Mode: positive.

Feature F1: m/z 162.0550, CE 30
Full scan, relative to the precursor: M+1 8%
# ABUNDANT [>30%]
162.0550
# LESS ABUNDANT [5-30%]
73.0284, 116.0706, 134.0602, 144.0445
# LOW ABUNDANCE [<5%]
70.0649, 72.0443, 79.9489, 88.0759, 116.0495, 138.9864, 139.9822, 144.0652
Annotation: Precursor loses H2O to 144.0445, CO to 134.0602, CH2O2 to 116.0495. Ion C9H8NO2+, likely [M+H]+ of C9H7NO2; structure open. RT = 5.7 min.
Possible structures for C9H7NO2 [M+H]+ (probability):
  2,4-Quinolinediol, Oc1cc(O)c2ccccc2n1 (0.23)
  Quinoline-4,8-diol, Oc1ccnc2c(O)cccc12 (0.07)
  2,8-Quinolinediol, O=c1ccc2cccc(O)c2[nH]1 (0.06)
  none of these (0.64)

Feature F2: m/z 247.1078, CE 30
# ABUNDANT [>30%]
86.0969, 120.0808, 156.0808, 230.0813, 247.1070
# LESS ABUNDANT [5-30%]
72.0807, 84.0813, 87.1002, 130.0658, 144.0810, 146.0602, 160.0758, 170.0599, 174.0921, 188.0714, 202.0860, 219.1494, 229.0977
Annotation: Precursor loses NH3 to 230.0813. Low-mass fragments fit 156.0808 C11H10N+, 144.0810 C10H10N+, 130.0658 C9H8N+, 120.0808 C8H10N+, 84.0813 C5H10N+, 72.0807 C4H10N+. Often a marker: 120.0808 (phenylalanine immonium); isomers are possible. No formula scored well. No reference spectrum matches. The spectrum may be mixed. RT = 5.9 min

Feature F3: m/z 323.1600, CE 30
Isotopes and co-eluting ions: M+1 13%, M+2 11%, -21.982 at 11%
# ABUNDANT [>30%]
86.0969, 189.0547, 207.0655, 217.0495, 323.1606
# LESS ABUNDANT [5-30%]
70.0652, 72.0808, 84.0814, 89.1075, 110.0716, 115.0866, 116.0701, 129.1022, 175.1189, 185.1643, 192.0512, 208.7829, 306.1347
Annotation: Precursor loses NH3 to 306.1347. Ion C16H23N2O5+, likely [M+H]+ of C16H22N2O5; structure open. RT = 5.8 min

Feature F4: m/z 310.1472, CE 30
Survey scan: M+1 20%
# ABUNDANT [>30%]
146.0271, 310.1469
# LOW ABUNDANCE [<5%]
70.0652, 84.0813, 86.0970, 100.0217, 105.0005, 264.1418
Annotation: Ion C16H24NO3S+, likely [M+H]+ of C16H23NO3S; structure open. Class: Carboxylic acids and derivatives. A better scan would help confirm this. RT = 5.8 min.
Possible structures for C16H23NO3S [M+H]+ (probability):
  CCC(C)(C)c1ccc(OCC2NC(C(=O)O)CS2)cc1 (0.15)
  Cc1ccc(C(C)(C)C)c(OCC2NC(C(=O)O)CS2)c1 (0.04)
  none of these (0.81)

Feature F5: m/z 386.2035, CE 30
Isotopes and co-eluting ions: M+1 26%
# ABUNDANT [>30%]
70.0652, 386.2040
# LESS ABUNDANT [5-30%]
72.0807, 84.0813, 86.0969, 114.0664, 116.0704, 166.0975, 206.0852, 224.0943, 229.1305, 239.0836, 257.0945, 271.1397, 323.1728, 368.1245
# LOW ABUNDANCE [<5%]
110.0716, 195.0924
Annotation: Best ion formula, uncertain: C16H28N5O6+. Class: Carboxylic acids and derivatives. RT = 5.8 min

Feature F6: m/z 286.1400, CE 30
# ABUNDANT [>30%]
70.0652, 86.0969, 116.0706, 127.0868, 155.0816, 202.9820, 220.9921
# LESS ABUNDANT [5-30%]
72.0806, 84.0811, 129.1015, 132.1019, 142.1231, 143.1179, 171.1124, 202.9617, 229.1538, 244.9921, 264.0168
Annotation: Ion C12H20N3O5+, likely [M+H]+ of C12H19N3O5; structure open. Class: Carboxylic acids and derivatives. A better scan would help confirm this. The spectrum may be mixed. RT = 5.7 min.
Possible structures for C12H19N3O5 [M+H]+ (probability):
  CC(C)CC(NC(=O)CCC1NC(=O)NC1=O)C(=O)O (0.23)
  none of these (0.77)

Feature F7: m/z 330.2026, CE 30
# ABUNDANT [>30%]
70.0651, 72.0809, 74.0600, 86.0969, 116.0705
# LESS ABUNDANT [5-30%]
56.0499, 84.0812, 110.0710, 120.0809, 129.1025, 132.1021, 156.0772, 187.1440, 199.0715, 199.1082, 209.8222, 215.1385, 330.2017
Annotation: Ion C15H28N3O5+, likely [M+H]+ of C15H27N3O5; structure open. Class: Carboxylic acids and derivatives. The spectrum may be mixed. RT = 5.8 min.
Possible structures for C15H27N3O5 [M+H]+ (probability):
  Thr-Ile-Pro, CCC(C)C(NC(=O)C(N)C(C)O)C(=O)N1CCCC1C(=O)O (0.18)
  Thr-Pro-Ile, CCC(C)C(NC(=O)C1CCCN1C(=O)C(N)C(C)O)C(=O)O (0.04)
  none of these (0.78)

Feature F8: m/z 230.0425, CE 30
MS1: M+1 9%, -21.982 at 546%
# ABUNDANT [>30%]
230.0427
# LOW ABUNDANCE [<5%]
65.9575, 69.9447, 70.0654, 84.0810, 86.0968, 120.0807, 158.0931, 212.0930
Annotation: Ion formula C10H9NNaO4+; adduct and structure open. This ion alone may not settle the call. RT = 5.7 min

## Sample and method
Instrument: Thermo Q Exactive Orbitrap
Preparation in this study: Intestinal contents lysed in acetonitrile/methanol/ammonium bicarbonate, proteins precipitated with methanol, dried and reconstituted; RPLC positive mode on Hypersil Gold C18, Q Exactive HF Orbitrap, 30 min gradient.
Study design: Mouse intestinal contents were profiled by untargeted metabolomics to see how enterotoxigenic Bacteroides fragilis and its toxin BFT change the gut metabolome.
Sample: run type: pooled QC; material: Feces; chromatography: Reversed phase; Thermo Hypersil GOLD aQ (100 x 2.1mm,1.9um)
Data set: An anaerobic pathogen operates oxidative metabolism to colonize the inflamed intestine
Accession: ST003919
